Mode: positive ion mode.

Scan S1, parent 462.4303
81.0705[211] "C6H9+", 82.0656[39], 83.0863[35], 91.0547[82] "C7H7+", 93.0704[999] "C7H9+", 95.0497[34], 95.0858[67] "C7H11+", 97.1018[40], 98.0969[379] "C6H12N+", 99.0810[37], 105.0701[47] "C8H9+", 107.0859[226] "C8H11+", 109.1015[80] "C8H13+", 110.0605[38], 110.0967[248] "C7H12N+", 123.1169[43] "C9H15+", 124.1122[328] "C8H14N+", 125.0963[329] "C8H13O+", 126.0915[45] "C7H12NO+", 133.1012[615] "C10H13+", 142.0867[78] "C7H12NO2+", 142.1227[589] "C8H16NO+", 150.1279[140] "C10H16N+", 151.1118[812] "C10H15O+", 168.1384[521] "C10H18NO+", 312.3257[840], 392.3889[57] "C26H50NO+ (loss of C4H6O)", 462.4290[251] "C30H56NO2+ precursor"
ID: Tentative composition C30H56NO2+. (p = 0.63). RT = 14.1 min

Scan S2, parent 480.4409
81.0705[175] "C6H9+", 83.0861[181] "C6H11+", 86.0606[274] "C4H8NO+", 88.0761[89] "C4H10NO+", 93.0702[36] "C7H9+", 95.0860[182] "C7H11+", 97.1016[112] "C7H13+", 107.0860[44] "C8H11+", 109.1016[133] "C8H13+", 111.0808[41] "C7H11O+", 111.1172[71] "C8H15+", 121.1013[79] "C9H13+", 122.0605[49] "C7H8NO+", 123.1171[61] "C9H15+", 135.1168[65] "C10H15+", 154.1226[185] "C9H16NO+", 160.0884[127] "C11H12O+•", 160.1330[339] "C8H18NO2+", 186.1487[210] "C10H20NO2+", 303.3050[53] "C22H39+ (loss of C8H19NO3)", 321.3148[149], 345.3140[84], 362.3414[820], 363.3261[52] "C24H43O2+ (loss of C6H15NO)", 364.3585[62] "C24H46NO+ (loss of C6H12O2)", 380.3518[873], 411.2735[33], 480.4419[999] "C30H58NO3+ precursor"
ID: Tentative composition C30H58NO3+. (p = 0.53). RT = 14.6 min

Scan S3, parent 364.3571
79.0549[123] "C6H7+", 81.0705[905] "C6H9+", 83.0861[697] "C6H11+", 89.0602[339], 91.0549[112] "C7H7+", 93.0704[179] "C7H9+", 95.0860[999] "C7H11+", 97.0652[117] "C6H9O+", 97.1016[586] "C7H13+", 100.0761[139] "C5H10NO+", 105.0704[126] "C8H9+", 107.0858[198] "C8H11+", 109.1015[665] "C8H13+", 111.1171[282] "C8H15+", 114.0916[190] "C6H12NO+", 119.0859[148] "C9H11+", 121.1013[256] "C9H13+", 123.1169[372] "C9H15+", 133.1012[193] "C10H13+", 135.1168[310] "C10H15+", 137.1324[191] "C10H17+", 147.1169[176] "C11H15+", 149.1325[209] "C11H17+", 151.0965[440], 161.1324[146] "C12H17+", 329.3199[436], 347.3306[999], 364.3573[550] "C24H46NO+ precursor"
ID: Ion formula C24H46NO+; adduct and structure open. (p = 1.00). RT = 14.1 min

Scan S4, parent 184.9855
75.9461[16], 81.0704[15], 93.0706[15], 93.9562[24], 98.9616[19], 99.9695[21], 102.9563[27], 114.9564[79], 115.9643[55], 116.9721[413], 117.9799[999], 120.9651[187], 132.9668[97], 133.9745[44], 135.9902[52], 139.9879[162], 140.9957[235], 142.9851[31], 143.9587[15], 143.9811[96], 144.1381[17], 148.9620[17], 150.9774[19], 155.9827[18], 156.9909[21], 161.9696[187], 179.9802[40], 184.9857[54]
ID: Reads as inorganic or metal-containing ion. (p = 0.80). RT = 14.2 min

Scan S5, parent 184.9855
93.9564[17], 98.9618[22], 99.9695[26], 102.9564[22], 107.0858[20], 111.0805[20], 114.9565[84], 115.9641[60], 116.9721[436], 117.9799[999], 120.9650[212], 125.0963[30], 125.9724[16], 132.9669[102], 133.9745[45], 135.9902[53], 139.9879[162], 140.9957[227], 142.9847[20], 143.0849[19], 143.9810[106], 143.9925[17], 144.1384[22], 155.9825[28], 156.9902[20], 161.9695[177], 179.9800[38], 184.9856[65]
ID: Reads as inorganic or metal-containing ion. (p = 0.80). RT = 14.3 min

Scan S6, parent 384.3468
81.0705[123] "C6H9+", 83.0861[221] "C6H11+", 85.1017[58] "C6H13+", 86.0606[38], 93.0704[42] "C7H9+", 95.0859[146] "C7H11+", 97.0652[52] "C6H9O+", 97.1016[227] "C7H13+", 100.0761[69] "C5H10NO+", 107.0858[46] "C8H11+", 109.1014[97] "C8H13+", 111.0807[69] "C7H11O+", 111.1171[121] "C8H15+", 114.0916[88] "C6H12NO+", 121.1013[89] "C9H13+", 123.1170[56] "C9H15+", 125.0962[50] "C8H13O+", 125.1326[39], 128.1070[61] "C7H14NO+", 135.1169[102] "C10H15+", 139.1116[37], 142.1227[42] "C8H16NO+", 149.1324[85] "C11H17+", 163.1481[46] "C12H19+", 303.3044[162] "C22H39+ (loss of CH7NO3)", 321.3150[261] "C22H41O+ (loss of CH5NO2)", 338.3414[999], 343.3669[47]
ID: Ion formula C23H46NO3+; adduct and structure open. (p = 1.00). RT = 14.5 min

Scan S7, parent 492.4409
81.0705[112] "C6H9+", 83.0861[45] "C6H11+", 85.0649[25], 93.0703[41] "C7H9+", 95.0860[277] "C7H11+", 97.0647[28], 97.1016[101] "C7H13+", 98.0599[29], 109.1015[74] "C8H13+", 112.0760[33], 112.1121[39], 119.0857[32], 123.0807[74] "C8H11O+", 137.0962[52] "C9H13O+", 137.1323[27], 140.1069[483] "C8H14NO+", 154.1226[129] "C9H16NO+", 154.1590[83] "C10H20N+", 155.1066[76] "C9H15O2+", 172.1332[999] "C9H18NO2+", 172.1694[789] "C10H22NO+", 251.0467[84], 307.1091[135], 338.3415[44] "C22H44NO+ (loss of C9H14O2)", 363.1716[223], 419.2341[114], 460.4203[23], 475.2977[57]
ID: Ion C31H58NO3+, likely [M+H]+ of C31H57NO3; structure open. (p = 0.84). RT = 14.5 min

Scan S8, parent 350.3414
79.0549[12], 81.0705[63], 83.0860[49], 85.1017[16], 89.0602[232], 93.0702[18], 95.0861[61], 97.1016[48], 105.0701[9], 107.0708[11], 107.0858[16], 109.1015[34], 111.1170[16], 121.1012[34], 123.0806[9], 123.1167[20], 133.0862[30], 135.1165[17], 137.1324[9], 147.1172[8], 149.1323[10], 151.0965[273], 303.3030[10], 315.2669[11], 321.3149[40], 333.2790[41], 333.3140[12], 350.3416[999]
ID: Ion formula C23H44NO+; adduct and structure open. RT = 14.2 min

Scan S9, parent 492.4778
81.0705[126] "C6H9+", 83.0862[47] "C6H11+", 93.0703[56] "C7H9+", 95.0860[269] "C7H11+", 97.1016[85] "C7H13+", 98.0603[30], 109.1016[62] "C8H13+", 111.0808[28], 112.0757[38], 112.1124[58] "C7H14N+", 119.0859[38], 123.0805[60] "C8H11O+", 137.0962[63] "C9H13O+", 137.1326[36], 140.1070[420] "C8H14NO+", 154.1225[172] "C9H16NO+", 154.1590[116] "C10H20N+", 155.1065[63] "C9H15O2+", 172.1125[49], 172.1332[855] "C9H18NO2+", 172.1695[999] "C10H22NO+", 251.0461[47], 307.1092[74], 338.3420[38], 363.1716[127], 419.2339[58], 460.4150[47], 492.4768[331] "C32H62NO2+ precursor"
ID: Tentative composition C32H62NO2+. (p = 0.76). RT = 14.4 min

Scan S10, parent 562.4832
81.0705[87] "C6H9+", 85.0654[74] "C5H9O+", 93.0704[58] "C7H9+", 95.0860[90] "C7H11+", 97.0653[59] "C6H9O+", 99.0445[142] "C5H7O2+", 105.0702[104] "C8H9+", 107.0858[210] "C8H11+", 109.0651[61] "C7H9O+", 109.1014[63] "C8H13+", 119.0859[129] "C9H11+", 121.1015[86] "C9H13+", 123.0805[159] "C8H11O+", 125.0962[444] "C8H13O+", 133.1011[60] "C10H13+", 135.0805[113] "C9H11O+", 137.0960[60] "C9H13O+", 147.1166[144] "C11H15+", 149.0960[167] "C10H13O+", 161.1323[83] "C12H17+", 165.1275[88] "C11H17O+", 189.1273[278] "C13H17O+", 207.1380[999] "C13H19O2+", 210.1120[51] "C11H16NO3+", 224.1641[91] "C13H22NO2+", 225.1483[310] "C13H21O3+", 242.1385[82] "C12H20NO4+", 242.1752[91] "C13H24NO3+"
ID: Tentative composition C35H64NO4+. (p = 0.51). RT = 14.2 min

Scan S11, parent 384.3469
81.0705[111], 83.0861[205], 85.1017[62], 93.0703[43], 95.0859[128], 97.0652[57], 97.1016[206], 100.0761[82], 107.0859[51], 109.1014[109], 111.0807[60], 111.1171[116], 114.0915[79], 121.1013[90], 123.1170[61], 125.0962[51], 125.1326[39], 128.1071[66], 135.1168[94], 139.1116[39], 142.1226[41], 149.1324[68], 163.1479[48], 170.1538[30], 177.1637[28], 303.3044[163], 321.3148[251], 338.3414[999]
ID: Ion formula C23H46NO3+; adduct and structure open. RT = 14.4 min

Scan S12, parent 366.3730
81.0705[267] "C6H9+", 83.0861[482] "C6H11+", 85.1017[150] "C6H13+", 86.0605[74] "C4H8NO+", 93.0703[103] "C7H9+", 95.0860[309] "C7H11+", 97.0652[117] "C6H9O+", 97.1016[470] "C7H13+", 100.0760[148] "C5H10NO+", 107.0858[123] "C8H11+", 109.1014[218] "C8H13+", 111.0807[125] "C7H11O+", 111.1170[225] "C8H15+", 114.0915[158] "C6H12NO+", 121.1012[171] "C9H13+", 123.1169[104] "C9H15+", 125.0961[99] "C8H13O+", 125.1326[81] "C9H17+", 128.1070[101] "C7H14NO+", 135.1168[209] "C10H15+", 139.1116[79] "C9H15O+", 142.1225[68] "C8H16NO+", 149.1325[154] "C11H17+", 156.1381[55] "C9H18NO+", 163.1481[89] "C12H19+", 331.3357[226] "C24H43+ (loss of H2O + NH3)", 349.3462[393], 366.3727[999] "C24H48NO+ precursor"
ID: Ion C24H48NO+, likely [M+H]+ of C24H47NO; structure open. Likely class: Fatty Acyls. (p = 0.93). RT = 14.5 min

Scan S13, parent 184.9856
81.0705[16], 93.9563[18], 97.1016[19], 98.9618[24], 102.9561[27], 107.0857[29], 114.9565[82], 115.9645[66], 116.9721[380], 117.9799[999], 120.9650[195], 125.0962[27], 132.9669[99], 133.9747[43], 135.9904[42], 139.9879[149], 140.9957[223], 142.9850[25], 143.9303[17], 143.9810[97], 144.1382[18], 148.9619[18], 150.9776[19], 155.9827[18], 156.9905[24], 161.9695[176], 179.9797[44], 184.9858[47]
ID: Reads as inorganic or metal-containing ion. (p = 0.80). RT = 14.4 min

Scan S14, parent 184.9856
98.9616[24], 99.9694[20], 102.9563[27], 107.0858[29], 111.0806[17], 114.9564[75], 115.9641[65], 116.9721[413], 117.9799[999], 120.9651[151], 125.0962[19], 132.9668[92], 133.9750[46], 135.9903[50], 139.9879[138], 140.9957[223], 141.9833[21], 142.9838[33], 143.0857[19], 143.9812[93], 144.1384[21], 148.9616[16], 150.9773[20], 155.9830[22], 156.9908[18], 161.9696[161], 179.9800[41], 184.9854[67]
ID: Reads as inorganic or metal-containing ion. (p = 0.80). RT = 14.1 min

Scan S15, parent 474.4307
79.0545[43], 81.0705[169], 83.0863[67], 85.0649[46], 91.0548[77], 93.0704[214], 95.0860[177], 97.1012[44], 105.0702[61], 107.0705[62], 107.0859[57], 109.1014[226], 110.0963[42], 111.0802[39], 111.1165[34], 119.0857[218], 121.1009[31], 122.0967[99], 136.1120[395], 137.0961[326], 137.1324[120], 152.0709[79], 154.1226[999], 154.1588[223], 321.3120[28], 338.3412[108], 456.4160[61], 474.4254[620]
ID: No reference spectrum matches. Formula candidates: C31H56NO2+ (80% of fragment height). The first would be C31H55NO2 as [M+H]+. If C31H56NO2+: peaks explained: 154.1588 C10H20N+, 154.1226 C9H16NO+, 152.0709 C8H10NO2+, 137.1324 C10H17+, 137.0961 C9H13O+, 136.1120 C9H14N+, 122.0967 C8H12N+, 119.0857 C9H11+, 110.0963 C7H12N+, 109.1014 C8H13+, 107.0859 C8H11+, 105.0702 C8H9+, 97.1012 C7H13+, 95.0860 C7H11+, 93.0704 C7H9+, 91.0548 C7H7+, 85.0649 C5H9O+, 83.0863 C6H11+, 81.0705 C6H9+, 79.0545 C6H7+. RT = 14.4 min

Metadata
Species named by the depositors: Microbiota
Instrument: Q Exactive
Material: coral reef dissolved organic matter
Method: Q Exactive
Project: 190325 TX CU18 MCSMAC MeOH H20 FA
